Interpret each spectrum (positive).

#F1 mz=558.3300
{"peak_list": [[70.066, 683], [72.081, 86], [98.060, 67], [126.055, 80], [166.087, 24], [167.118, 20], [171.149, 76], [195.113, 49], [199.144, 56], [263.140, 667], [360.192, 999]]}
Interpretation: Likely CC(C)C(N)C(=O)NC(C(=O)N1CCCC1C(=O)N1CCCC1C(=O)NC(Cc1ccccc1)C(=O)O)C(C)C or a close isomer (C29H43N5O6, [M+H]+). Likely class: Polypeptides. Estimated probability 0.78. tR 5.1 min.
Candidates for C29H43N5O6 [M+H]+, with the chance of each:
- CC(C)C(N)C(=O)NC(C(=O)N1CCCC1C(=O)N1CCCC1C(=O)NC(Cc1ccccc1)C(=O)O)C(C)C, p=78%
- something else, p=22%
Assigned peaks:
- 70.066: C4H8N+
- 72.081: C4H10N+
- 98.060: C5H8NO+
- 126.055: C6H8NO2+
- 171.149: C9H19N2O+
- 195.113: C10H15N2O2+
- 199.144: C10H19N2O2+
- 263.140: C14H19N2O3+
- 360.192: C19H26N3O4+

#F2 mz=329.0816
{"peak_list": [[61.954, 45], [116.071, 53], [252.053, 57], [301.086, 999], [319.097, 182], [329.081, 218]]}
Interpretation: Precursor loses CO to 301.086. No formula scored well. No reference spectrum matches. tR 5.1 min.

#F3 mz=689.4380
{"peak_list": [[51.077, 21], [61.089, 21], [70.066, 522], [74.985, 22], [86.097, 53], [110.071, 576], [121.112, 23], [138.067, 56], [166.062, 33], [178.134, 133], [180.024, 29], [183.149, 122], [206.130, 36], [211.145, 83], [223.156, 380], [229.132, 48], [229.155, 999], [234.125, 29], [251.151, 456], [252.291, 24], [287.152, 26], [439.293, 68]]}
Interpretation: [M+H]+ of C34H56N8O7; a weak lead is CC(C)CC(NC(=O)C1CCCN1C(=O)C(CC(C)C)NC(=O)C1CCCN1C(=O)C(CC(C)C)NC(=O)C(N)Cc1cnc[nH]1)C(=O)O or something close to it. Estimated probability 0.51. tR 5.2 min.
Candidates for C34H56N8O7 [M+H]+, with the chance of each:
- CC(C)CC(NC(=O)C1CCCN1C(=O)C(CC(C)C)NC(=O)C1CCCN1C(=O)C(CC(C)C)NC(=O)C(N)Cc1cnc[nH]1)C(=O)O, p=31%
- CC(C)CC(N)C(=O)NC(Cc1cnc[nH]1)C(=O)NC(CC(C)C)C(=O)N1CCCC1C(=O)NC(CC(C)C)C(=O)N1CCCC1C(=O)O, p=4%
- something else, p=65%
Assigned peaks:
- 70.066: C4H8N+
- 86.097: C5H12N+
- 110.071: C5H8N3+
- 138.067: C6H8N3O+
- 178.134: C10H16N3+
- 183.149: C10H19N2O+
- 211.145: C11H19N2O2+
- 223.156: C11H19N4O+
- 229.155: C11H21N2O3+
- 251.151: C12H19N4O2+

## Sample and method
Species: Parabacteroides distasonis
Instrument: Q Exactive
Sample: medium: diluted BHI (5x) with added chemical compounds; extract: methanol-water (1:1); method: C18 reverse phase, positive mode, Q Exactive; setting: anaerobic culture; time: 48 h
Study: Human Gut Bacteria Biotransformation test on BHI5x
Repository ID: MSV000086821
